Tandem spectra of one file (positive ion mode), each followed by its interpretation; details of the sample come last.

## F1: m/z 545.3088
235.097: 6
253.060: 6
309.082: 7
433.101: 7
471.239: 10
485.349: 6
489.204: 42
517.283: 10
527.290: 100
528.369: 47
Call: Best ion formula, uncertain: C31H45O8+. Another ion of the same compound would help confirm this. Retention 1165 s.

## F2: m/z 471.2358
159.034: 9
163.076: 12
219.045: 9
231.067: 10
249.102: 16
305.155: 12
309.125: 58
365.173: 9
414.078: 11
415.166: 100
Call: Composition C27H35O7+; not identified further. This scan alone may not settle the call. Some main peaks are unassigned, so the spectrum may be mixed. Retention 1166 s.

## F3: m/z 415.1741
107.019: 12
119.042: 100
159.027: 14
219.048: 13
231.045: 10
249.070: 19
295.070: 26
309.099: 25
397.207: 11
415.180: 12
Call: Composition C23H27O7+; not identified further. This scan alone may not settle the call. Some main peaks are unassigned, so the spectrum may be mixed. Retention 1168 s.

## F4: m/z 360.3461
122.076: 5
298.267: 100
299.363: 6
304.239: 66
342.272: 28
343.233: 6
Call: Best ion formula, uncertain: C21H46NO3+. This scan alone may not settle the call. Some main peaks are unassigned, so the spectrum may be mixed. Retention 1169 s.

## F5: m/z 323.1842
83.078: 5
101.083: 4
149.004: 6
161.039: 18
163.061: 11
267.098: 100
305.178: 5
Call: Best ion formula, uncertain: C18H27O5+. This scan alone may not settle the call. Some main peaks are unassigned, so the spectrum may be mixed. Retention 1169 s.

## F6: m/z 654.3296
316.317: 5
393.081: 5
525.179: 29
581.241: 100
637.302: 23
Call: Best ion formula, uncertain: C33H54NO8P2+. Confidence 0.58. Retention 1171 s.
Annotated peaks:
  525.179 = C25H35O8P2+ (C8H19N lost)
  581.241 = C29H43O8P2+ (C4H11N lost)
  637.302 = C33H51O8P2+ (NH3 lost)
Candidates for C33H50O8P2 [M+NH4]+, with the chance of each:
  CC(C)(C)c1ccc(OP2(=O)OCC3(CO2)COP(=O)(Oc2ccc(C(C)(C)C)cc2C(C)(C)C)OC3)c(C(C)(C)C)c1, p=0.33
  not listed, p=0.67

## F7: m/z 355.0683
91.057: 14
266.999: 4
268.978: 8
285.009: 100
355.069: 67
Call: Likely siloxane background ion. Confidence 0.95. Retention 1177 s.

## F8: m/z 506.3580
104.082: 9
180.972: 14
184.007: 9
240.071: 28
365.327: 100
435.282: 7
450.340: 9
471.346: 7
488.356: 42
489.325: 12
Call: Likely formula C26H52NO6P ([M+H]+, ion C26H53NO6P+). Likely class: Glycerophospholipids. This scan alone may not settle the call. Confidence 0.91. Retention 1182 s.

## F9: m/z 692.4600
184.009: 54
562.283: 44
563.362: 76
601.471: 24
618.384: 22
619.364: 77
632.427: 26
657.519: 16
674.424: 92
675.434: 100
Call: Best ion formula, uncertain: C41H62N3O6+. This scan alone may not settle the call. Retention 1185 s.

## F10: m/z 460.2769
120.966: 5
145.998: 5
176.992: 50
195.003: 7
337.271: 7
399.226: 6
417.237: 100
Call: A weak lead: LPE O-16:1, C21H44NO6P, [M+Na]+. Confidence 0.54. Retention 1195 s.
Annotated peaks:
  145.998 = C2H6NNaO3P+
  176.992 = C3H7NaO5P+
  195.003 = C3H9NaO6P+
  337.271 = C19H38NaO3+ (C2H6NO3P lost)
  399.226 = C19H37NaO5P+ (C2H7NO lost)
  417.237 = C19H39NaO6P+ (C2H5N lost)

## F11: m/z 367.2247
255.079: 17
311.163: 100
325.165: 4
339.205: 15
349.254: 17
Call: Ranked ion formulas (unconfirmed): C24H31O3+ (score 0.38, explains 37%). Losses from the precursor: C4H8 to 311.163. Retention 1197 s.

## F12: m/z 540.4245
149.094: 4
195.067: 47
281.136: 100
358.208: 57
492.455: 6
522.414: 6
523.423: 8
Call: Best ion formula, uncertain: C31H58NO6+. Retention 1202 s.

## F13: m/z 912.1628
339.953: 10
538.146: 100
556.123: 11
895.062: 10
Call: [M+H]+ of C27H44N7O20P3S; probably 3-Hydroxy-3-methylglutaryl-CoA, CC(O)(CC(=O)O)CC(=O)SCCNC(=O)CCNC(=O)C(O)C(C)(C)COP(=O)(O)OP(=O)(O)OCC1OC(n2cnc3c(N)ncnc32)C(O)C1OP(=O)(O)O or a near isomer. Confidence 0.84. Retention 1203 s.
Candidates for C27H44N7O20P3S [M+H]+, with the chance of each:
  3-Hydroxy-3-methylglutaryl-CoA, CC(O)(CC(=O)O)CC(=O)SCCNC(=O)CCNC(=O)C(O)C(C)(C)COP(=O)(O)OP(=O)(O)OCC1OC(n2cnc3c(N)ncnc32)C(O)C1OP(=O)(O)O, p=0.48
  3-Hydroxyadipyl-CoA, CC(C)(COP(=O)(O)OP(=O)(O)OCC1OC(n2cnc3c(N)ncnc32)C(O)C1OP(=O)(O)O)C(O)C(=O)NCCC(=O)NCCSC(=O)CC(O)CCC(=O)O, p=0.10
  2-hydroxyadipoyl-CoA, CC(C)(COP(=O)(O)OP(=O)(O)OCC1OC(n2cnc3c(N)ncnc32)C(O)C1OP(=O)(O)O)C(O)C(=O)NCCC(=O)NCCSC(=O)C(O)CCCC(=O)O, p=0.05
  CC(O)(CCC(=O)SCCNC(=O)CCNC(=O)C(O)C(C)(C)COP(=O)(O)OP(=O)(O)OCC1OC(n2cnc3c(N)ncnc32)C(O)C1OP(=O)(O)O)C(=O)O, p=0.04
  not listed, p=0.33

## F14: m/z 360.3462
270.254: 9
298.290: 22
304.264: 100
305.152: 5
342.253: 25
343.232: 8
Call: Best ion formula, uncertain: C21H46NO3+. This scan alone may not settle the call. Some main peaks are unassigned, so the spectrum may be mixed. Retention 1238 s.

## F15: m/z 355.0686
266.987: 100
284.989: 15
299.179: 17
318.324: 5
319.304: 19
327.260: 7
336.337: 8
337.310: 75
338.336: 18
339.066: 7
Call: Likely siloxane background ion. This scan alone may not settle the call. Confidence 0.93. Retention 1241 s.

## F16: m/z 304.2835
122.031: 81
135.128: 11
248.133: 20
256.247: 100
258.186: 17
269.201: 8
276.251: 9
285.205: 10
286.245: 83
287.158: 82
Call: Composition C17H38NO3+; not identified further. This scan alone may not settle the call. Some main peaks are unassigned, so the spectrum may be mixed. Retention 1244 s.

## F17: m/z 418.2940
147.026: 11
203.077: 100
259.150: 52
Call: Best ion formula, uncertain: C25H40NO4+. This scan alone may not settle the call. Some main peaks are unassigned, so the spectrum may be mixed. Retention 1248 s.

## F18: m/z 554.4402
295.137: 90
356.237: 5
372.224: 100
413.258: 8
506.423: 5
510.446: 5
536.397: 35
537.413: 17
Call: Composition C32H60NO6+; not identified further. This scan alone may not settle the call. Retention 1250 s.

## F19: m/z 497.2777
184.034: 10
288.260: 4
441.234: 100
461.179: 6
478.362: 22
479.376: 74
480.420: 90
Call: Composition C28H43NaO4P+; not identified further. Another ion of the same compound would help confirm this. Some main peaks are unassigned, so the spectrum may be mixed. Retention 1254 s.

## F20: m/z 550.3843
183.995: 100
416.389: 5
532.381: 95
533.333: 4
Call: Best ion formula, uncertain: C28H57NO7P+. Retention 1260 s.

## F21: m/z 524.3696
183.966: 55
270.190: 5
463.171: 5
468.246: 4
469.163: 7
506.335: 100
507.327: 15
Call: Best ion formula, uncertain: C26H55NO7P+. Likely class: Glycerophospholipids. Confidence 0.90. Retention 1261 s.

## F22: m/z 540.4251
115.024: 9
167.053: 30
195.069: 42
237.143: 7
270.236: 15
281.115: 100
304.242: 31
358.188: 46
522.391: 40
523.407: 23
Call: Best ion formula, uncertain: C31H58NO6+. This scan alone may not settle the call. Retention 1266 s.

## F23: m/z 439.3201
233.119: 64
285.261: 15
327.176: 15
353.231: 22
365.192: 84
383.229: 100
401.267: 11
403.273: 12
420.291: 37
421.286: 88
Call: Best ion formula, uncertain: C29H43O3+. This scan alone may not settle the call. Some main peaks are unassigned, so the spectrum may be mixed. Retention 1269 s.

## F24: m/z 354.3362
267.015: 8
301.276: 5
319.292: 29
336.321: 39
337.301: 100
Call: Best ion formula, uncertain: C22H44NO2+. This scan alone may not settle the call. Retention 1271 s.

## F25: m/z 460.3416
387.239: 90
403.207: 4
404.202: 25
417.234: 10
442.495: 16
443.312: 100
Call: Best ion formula, uncertain: C28H46NO4+. This scan alone may not settle the call. Retention 1272 s.

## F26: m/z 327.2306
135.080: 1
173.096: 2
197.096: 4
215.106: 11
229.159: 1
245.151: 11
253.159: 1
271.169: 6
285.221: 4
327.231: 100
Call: Best ion formula, uncertain: C22H31O2+. Confidence 0.80. Retention 1279 s.
Annotated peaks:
  135.080 = C9H11O+ (C13H20O lost)
  173.096 = C12H13O+ (C10H18O lost)
  197.096 = C14H13O+ (C8H18O lost)
  215.106 = C14H15O2+ (C8H16 lost)
  229.159 = C16H21O+ (C6H10O lost)
  253.159 = C18H21O+ (C4H10O lost)
  271.169 = C18H23O2+ (C4H8 lost)
  285.221 = C20H29O+ (C2H2O lost)
  327.231 = C22H31O2+ (precursor)

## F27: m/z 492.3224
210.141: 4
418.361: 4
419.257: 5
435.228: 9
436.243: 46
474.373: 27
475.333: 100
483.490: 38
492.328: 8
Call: Best ion formula, uncertain: C28H47NO4P+. Another ion of the same compound would help confirm this. Some main peaks are unassigned, so the spectrum may be mixed. Retention 1287 s.

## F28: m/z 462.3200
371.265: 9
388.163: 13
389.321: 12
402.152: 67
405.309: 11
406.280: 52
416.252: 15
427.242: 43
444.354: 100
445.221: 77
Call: Best ion formula, uncertain: C27H44NO5+. This scan alone may not settle the call. Some main peaks are unassigned, so the spectrum may be mixed. Retention 1290 s.

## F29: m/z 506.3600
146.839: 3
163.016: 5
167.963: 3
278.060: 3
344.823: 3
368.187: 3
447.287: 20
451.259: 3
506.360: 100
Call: Best ion formula, uncertain: C26H53NO6P+. Confidence 0.55. Retention 1290 s.
Annotated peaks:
  163.016 = C5H8O4P+
  447.287 = C23H44O6P+ (C3H9N lost)
  506.360 = C26H53NO6P+ (precursor)

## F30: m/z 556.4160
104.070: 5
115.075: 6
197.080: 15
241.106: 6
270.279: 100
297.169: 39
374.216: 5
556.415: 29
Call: Ranked ion formulas (unconfirmed): C29H59NNaO7+ (score 0.26, explains 93%). Fragments with one fitting formula: 115.075 C6H11O2+. Retention 1296 s.

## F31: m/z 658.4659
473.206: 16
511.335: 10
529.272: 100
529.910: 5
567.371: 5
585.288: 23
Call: Composition C39H64NO7+; not identified further. This scan alone may not settle the call. Some main peaks are unassigned, so the spectrum may be mixed. Retention 1301 s.

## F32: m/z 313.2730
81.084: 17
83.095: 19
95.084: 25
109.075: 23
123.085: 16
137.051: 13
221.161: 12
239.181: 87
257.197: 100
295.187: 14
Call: Composition C19H37O3+; not identified further. This scan alone may not settle the call. Some main peaks are unassigned, so the spectrum may be mixed. Retention 1302 s.

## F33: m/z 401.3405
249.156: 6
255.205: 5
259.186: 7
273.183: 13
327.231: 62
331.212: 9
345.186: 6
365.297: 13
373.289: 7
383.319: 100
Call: Best ion formula, uncertain: C27H45O2+. Another ion of the same compound would help confirm this. Some main peaks are unassigned, so the spectrum may be mixed. Retention 1304 s.

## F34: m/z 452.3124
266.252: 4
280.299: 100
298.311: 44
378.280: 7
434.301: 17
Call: A weak lead: LPE O-17:1, C22H46NO6P, [M+H]+. Confidence 0.63. Retention 1313 s.
Annotated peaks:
  280.299 = C19H38N+ (C3H9O6P lost)
  298.311 = C19H40NO+ (C3H7O5P lost)
  434.301 = C22H45NO5P+ (H2O lost)

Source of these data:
Source: Homo sapiens
MS platform: LTQ Orbitrap Velos
Preparation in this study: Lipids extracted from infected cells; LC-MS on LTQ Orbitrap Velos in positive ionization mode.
Sample metadata: material: cells; strain: 2B4; method: lipidomics, positive ionization, LTQ Orbitrap Velos; dose: MOI 5; treatment: mock infection; time: 48 h post-infection
Title: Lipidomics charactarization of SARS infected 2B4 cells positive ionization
